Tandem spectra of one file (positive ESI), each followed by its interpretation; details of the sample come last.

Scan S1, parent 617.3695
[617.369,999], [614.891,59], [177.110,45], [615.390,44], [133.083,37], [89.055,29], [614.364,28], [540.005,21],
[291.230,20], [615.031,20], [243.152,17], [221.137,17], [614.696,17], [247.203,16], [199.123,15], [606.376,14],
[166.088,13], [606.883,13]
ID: Tentative composition C28H57O14+. A better scan would help confirm this. It comes off at 4.7 min.

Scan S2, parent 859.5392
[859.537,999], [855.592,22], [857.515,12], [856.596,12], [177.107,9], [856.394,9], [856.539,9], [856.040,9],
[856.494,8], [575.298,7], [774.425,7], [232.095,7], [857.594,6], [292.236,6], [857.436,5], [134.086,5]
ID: Tentative composition C43H80NaO15+. A better scan would help confirm this. It comes off at 4.7 min.

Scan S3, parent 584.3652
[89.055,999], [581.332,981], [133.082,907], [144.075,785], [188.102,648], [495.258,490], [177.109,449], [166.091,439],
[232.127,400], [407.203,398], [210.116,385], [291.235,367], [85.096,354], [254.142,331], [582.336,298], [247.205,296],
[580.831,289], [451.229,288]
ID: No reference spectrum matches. Formula: undetermined. Fragments with one fitting formula: 144.075 C5H10N3O2+. It comes off at 4.7 min.

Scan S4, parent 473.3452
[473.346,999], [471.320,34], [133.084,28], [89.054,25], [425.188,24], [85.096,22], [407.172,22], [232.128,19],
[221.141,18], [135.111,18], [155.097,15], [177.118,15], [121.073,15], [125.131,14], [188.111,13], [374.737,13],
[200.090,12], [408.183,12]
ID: Tentative composition C26H49O7+. A better scan would help confirm this. It comes off at 4.7 min.

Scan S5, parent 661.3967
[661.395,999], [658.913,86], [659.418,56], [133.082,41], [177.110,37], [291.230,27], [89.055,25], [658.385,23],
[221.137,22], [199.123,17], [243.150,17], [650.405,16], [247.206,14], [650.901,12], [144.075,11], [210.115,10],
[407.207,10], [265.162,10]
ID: Tentative composition C30H61O15+. It comes off at 4.6 min.

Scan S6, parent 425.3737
[322.310,999] (C21H40NO+), [323.315,203], [425.374,128] (C25H49N2O3+ precursor)
ID: Tentatively CCCCCCCCC=CCCCCCCCC(=O)NCCC[N+](C)(C)CC(=O)[O-] or a related isomer (C25H48N2O3, [M+H]+). (p = 0.69). It comes off at 4.5 min.
Structure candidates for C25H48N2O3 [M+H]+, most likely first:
CCCCCCCCC=CCCCCCCCC(=O)NCCC[N+](C)(C)CC(=O)[O-], p=0.69
not listed, p=0.31

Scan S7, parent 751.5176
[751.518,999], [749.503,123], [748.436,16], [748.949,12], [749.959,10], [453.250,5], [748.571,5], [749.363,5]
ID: The ion is C37H76NaO13+. Another ion of the same compound would help confirm this. It comes off at 4.8 min.

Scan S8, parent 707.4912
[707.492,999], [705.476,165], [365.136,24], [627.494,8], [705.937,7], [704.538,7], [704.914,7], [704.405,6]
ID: The ion is C35H72NaO12+. Another ion of the same compound would help confirm this. It comes off at 4.8 min.

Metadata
Sample origin: Homo sapiens
Instrument: maXis
Material: skin
Clinical group: healthy
Study: DrugMetabolism
MassIVE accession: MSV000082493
